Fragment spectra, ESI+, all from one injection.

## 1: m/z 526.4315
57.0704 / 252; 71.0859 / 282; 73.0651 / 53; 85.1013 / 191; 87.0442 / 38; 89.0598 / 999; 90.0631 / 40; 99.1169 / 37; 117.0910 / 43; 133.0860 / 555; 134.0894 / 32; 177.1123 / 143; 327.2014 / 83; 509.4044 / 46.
Tentatively CCCCCCCCCCCCCOCCOCCOCCOCCOCCOCCOCCO or a related isomer (C27H56O8, [M+NH4]+). Likely class: Organooxygen compounds. Estimated probability 0.69. Retention 4.7 min.
Fragment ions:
  509.4044 C27H57O8+ loss of NH3
  327.2014 C14H31O8+ loss of C13H29N
  117.0910 C6H13O2+
  85.1013 C6H13+
  73.0651 C4H9O+
  71.0859 C5H11+
  57.0704 C4H9+
Chance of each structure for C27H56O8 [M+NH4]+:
  CCCCCCCCCCCCCOCCOCCOCCOCCOCCOCCOCCO (0.69)
  CC(C)CCCCCCCCCCOCCOCCOCCOCCOCCOCCOCCO (0.04)
  other (0.27)

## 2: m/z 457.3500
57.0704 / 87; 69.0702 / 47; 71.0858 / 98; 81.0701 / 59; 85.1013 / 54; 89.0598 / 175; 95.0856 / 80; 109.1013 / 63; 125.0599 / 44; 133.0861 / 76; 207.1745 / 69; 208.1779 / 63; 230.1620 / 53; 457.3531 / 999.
C24H50NaO6+; most likely C24H50O6 as [M+Na]+. No structure assigned. This ion alone may not settle the call. Estimated probability 0.84. Retention 4.8 min.
Fragment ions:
  457.3531 C24H50NaO6+ precursor
  207.1745 C14H23O+
  125.0599 C7H9O2+
  109.1013 C8H13+
  95.0856 C7H11+
  85.1013 C6H13+
  81.0701 C6H9+
  71.0858 C5H11+
  69.0702 C5H9+
  57.0704 C4H9+

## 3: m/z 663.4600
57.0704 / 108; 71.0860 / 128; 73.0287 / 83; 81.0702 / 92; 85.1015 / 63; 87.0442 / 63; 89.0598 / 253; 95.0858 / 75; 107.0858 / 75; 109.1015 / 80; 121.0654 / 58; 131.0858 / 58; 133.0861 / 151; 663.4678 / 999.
By mass alone: 131.0858 C10H11+, 121.0654 C8H9O+, 109.1015 C8H13+, 107.0858 C8H11+, 95.0858 C7H11+, 89.0598 C4H9O2+, 87.0442 C4H7O2+, 85.1015 C6H13+, 81.0702 C6H9+, 73.0287 C3H5O2+, 71.0860 C5H11+, 57.0704 C4H9+. No confident formula. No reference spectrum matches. Retention 4.8 min.

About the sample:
Species: Homo sapiens
Instrument: Q Exactive
Material: arm skin swab
Method: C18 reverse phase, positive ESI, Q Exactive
Time: day 2
Extract: ethanol-water (9:1)
MassIVE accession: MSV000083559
